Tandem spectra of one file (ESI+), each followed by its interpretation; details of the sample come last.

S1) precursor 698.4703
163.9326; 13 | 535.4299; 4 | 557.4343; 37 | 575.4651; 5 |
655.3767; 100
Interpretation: The ion is C36H70NNaO8P+. A better scan would help confirm this. Some main peaks are unassigned, so the spectrum may be mixed. Observed at 1062 s.

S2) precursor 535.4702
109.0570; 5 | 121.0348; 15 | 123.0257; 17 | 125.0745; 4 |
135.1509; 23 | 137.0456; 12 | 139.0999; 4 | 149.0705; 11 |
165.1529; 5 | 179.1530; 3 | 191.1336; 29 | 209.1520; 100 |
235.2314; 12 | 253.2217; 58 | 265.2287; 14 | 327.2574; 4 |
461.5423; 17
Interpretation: The ion is C34H63O4+. A better scan would help confirm this. Observed at 1061 s.

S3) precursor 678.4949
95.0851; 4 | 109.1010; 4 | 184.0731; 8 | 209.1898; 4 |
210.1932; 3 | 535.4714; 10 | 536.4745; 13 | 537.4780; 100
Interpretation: Losses from the precursor: C2H8NO4P to 537.4780. Ion formula probably C36H71NO8P+. The selected precursor is its M+2 isotope peak. Confidence 0.68. Observed at 1062 s.

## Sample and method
Mass spectrometer: LTQ Velos ETD
Run type: pooled QC
Method: LC-MS/MS lipidomics positive mode
Project: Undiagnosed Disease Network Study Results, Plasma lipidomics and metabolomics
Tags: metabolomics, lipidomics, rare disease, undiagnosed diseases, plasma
